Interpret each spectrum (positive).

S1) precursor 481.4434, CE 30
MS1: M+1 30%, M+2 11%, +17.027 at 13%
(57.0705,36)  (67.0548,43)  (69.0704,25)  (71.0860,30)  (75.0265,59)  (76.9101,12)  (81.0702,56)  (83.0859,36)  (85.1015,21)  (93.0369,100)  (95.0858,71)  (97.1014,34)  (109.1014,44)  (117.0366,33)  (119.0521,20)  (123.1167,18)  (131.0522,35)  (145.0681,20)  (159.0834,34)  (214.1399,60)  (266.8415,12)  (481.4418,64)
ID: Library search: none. No confident formula. By mass alone: 123.1167 C9H15+, 109.1014 C8H13+, 97.1014 C7H13+, 95.0858 C7H11+, 85.1015 C6H13+, 83.0859 C6H11+, 81.0702 C6H9+, 71.0860 C5H11+, 69.0704 C5H9+, 67.0548 C5H7+. Elutes at 1328 s.

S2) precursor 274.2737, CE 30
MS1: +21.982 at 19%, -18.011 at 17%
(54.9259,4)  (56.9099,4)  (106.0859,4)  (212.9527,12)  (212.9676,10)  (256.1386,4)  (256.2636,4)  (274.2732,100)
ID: Tentative composition C16H36NO2+. Elutes at 1329 s.

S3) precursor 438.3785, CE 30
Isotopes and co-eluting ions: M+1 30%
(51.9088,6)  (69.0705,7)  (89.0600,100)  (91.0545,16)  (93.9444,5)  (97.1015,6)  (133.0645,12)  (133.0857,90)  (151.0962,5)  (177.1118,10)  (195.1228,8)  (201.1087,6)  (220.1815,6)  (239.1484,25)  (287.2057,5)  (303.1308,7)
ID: C23H52NO6+; most likely C23H48O6 as [M+NH4]+. No structure assigned. Class: Organooxygen compounds. (p = 0.86). Elutes at 1329 s.
Fragment ions: 69.0705 C5H9+ | 91.0545 C7H7+ | 97.1015 C7H13+ | 133.0645 C9H9O+ | 151.0962 C6H15O4+ | 195.1228 C8H19O5+ | 239.1484 C10H23O6+
Chance of each structure for C23H48O6 [M+NH4]+: 2-[2-[2-[2-(2-tridecoxyethoxy)ethoxy]ethoxy]ethoxy]ethanol, CCCCCCCCCCCCCOCCOCCOCCOCCOCCO, p=0.13 | CCCCCCCCCCCC(C)OCCOCCOCCOCCOCCO (in silico), p=0.08 | CCCCCCCC(CCCCC)OCCOCCOCCOCCOCCO, p=0.03 | none of these, p=0.76

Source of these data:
Instrument: Thermo Q Exactive HF-X Orbitrap
Study design: Lipidomics of plasma lipoprotein fractions separated by size exclusion chromatography from transgenic mice carrying human PNPLA3 I148M or wild-type PNPLA3. The aim is to compare triglyceride abundance across VLDL fractions to assess VLDL secretion differences.
This injection: run type: pooled QC; method: reversed phase C30, polarity switching; sample source: Plasma VLDL Fraction; sec fraction: QC Pool; material: Blood (plasma)
Project: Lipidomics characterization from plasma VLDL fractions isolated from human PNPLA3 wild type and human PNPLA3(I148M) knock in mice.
